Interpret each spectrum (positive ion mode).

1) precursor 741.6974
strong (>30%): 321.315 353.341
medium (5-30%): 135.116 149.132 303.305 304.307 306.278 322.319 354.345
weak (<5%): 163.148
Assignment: Ion formula probably C46H93O6+. Another ion of the same compound would help confirm this. Confidence 0.86. Retention 10.1 min.
Peak formulas, by exact mass: 135.116 = C10H15+; 149.132 = C11H17+; 163.148 = C12H19+; 303.305 = C22H39+; 321.315 = C22H41O+; 353.341 = C23H45O2+

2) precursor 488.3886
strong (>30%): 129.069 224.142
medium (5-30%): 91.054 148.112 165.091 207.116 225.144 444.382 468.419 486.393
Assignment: By mass alone: 148.112 C10H14N+, 129.069 C10H9+, 91.054 C7H7+. Possible markers: 91.054 (benzyl or tropylium). Retention 10.2 min.

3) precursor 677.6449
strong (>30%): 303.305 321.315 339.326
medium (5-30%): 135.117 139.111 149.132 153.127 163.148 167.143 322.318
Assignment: Ion formula probably C44H85O4+. Class: Fatty Acyls. Confidence 0.89. Retention 10.2 min.
Peak formulas, by exact mass: 135.117 = C10H15+; 139.111 = C9H15O+; 149.132 = C11H17+; 153.127 = C10H17O+; 163.148 = C12H19+; 167.143 = C11H19O+; 303.305 = C22H39+; 321.315 = C22H41O+; 339.326 = C22H43O2+

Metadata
Source given for the study: food metagenome
MS platform: maXis
Preparation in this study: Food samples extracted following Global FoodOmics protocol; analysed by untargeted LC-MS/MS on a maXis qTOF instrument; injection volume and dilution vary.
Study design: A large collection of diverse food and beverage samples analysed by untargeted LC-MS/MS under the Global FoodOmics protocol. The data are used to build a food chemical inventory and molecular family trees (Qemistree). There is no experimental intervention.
Sample: material: peanut; method: dilution 5x
Dataset: GFOP - subsets - Qemistree
Tags: food, global foodomics
Accession: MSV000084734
